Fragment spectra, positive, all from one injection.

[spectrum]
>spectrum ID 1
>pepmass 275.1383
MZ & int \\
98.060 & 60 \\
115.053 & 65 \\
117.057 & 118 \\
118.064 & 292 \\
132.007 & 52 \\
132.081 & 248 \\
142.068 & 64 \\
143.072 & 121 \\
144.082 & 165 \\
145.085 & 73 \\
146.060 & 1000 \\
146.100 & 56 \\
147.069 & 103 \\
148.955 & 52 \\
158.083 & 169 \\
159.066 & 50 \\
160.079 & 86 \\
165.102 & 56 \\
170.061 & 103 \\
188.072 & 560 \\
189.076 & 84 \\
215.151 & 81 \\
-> C15H19N2O3+; most likely C15H18N2O3 as [M+H]+. No structure assigned. This scan alone may not settle the call. RT = 114 s.
Assigned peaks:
m/z 98.060 C5H8NO+
m/z 118.064 C8H8N+
m/z 132.081 C9H10N+
m/z 144.082 C10H10N+
m/z 146.060 C9H8NO+
m/z 165.102 C9H13N2O+
m/z 170.061 C11H8NO+
m/z 188.072 C11H10NO2+ loss of C4H9NO

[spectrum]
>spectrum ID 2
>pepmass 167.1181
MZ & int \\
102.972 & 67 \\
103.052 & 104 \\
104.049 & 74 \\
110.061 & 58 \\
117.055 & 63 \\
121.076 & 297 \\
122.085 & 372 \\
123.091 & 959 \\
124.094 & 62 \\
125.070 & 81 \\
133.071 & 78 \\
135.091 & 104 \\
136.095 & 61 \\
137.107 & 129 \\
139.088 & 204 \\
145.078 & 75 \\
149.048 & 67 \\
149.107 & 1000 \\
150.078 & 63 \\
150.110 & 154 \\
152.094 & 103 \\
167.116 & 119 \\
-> C9H15N2O+; most likely C9H14N2O as [M+H]+. No structure assigned. This scan alone may not settle the call. RT = 130 s.
Assigned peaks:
m/z 104.049 C7H6N+ loss of C2H9NO
m/z 110.061 C6H8NO+ loss of C3H7N
m/z 121.076 C7H9N2+ loss of C2H6O
m/z 123.091 C7H11N2+ loss of C2H4O
m/z 135.091 C8H11N2+ loss of CH4O
m/z 137.107 C8H13N2+ loss of CH2O
m/z 149.107 C9H13N2+ loss of H2O

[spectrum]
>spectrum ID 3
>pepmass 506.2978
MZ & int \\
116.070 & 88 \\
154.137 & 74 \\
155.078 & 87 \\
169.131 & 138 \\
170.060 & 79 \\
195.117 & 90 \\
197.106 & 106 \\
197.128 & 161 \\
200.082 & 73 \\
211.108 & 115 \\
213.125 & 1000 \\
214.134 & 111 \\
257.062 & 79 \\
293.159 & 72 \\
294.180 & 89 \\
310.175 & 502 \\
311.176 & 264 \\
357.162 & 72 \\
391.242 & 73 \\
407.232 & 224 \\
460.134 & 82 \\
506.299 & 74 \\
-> C25H40N5O6+; most likely C25H39N5O6 as [M+H]+. No structure assigned. Class: Polypeptides. This scan alone may not settle the call. RT = 133 s.
Assigned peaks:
m/z 116.070 C5H10NO2+
m/z 170.060 C11H8NO+
m/z 195.117 C15H15+
m/z 197.106 C13H13N2+
m/z 197.128 C10H17N2O2+
m/z 200.082 C11H10N3O+
m/z 211.108 C10H15N2O3+
m/z 213.125 C10H17N2O3+
m/z 214.134 C13H16N3+
m/z 311.176 C19H23N2O2+
m/z 407.232 C20H31N4O5+ loss of C5H9NO
m/z 506.299 precursor
Structure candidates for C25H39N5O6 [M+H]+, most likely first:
CC(C)C(N)C(=O)N1CCCC1C(=O)N1CCCC1C(=O)N1CCCC1C(=O)N1CCCC1C(=O)O (in silico): 18%
not listed: 82%

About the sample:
Species: Bacillus subtilis
Mass spectrometer: maXis
Run details: strain: EA-CB0015; genotype: morphotype T
Dataset: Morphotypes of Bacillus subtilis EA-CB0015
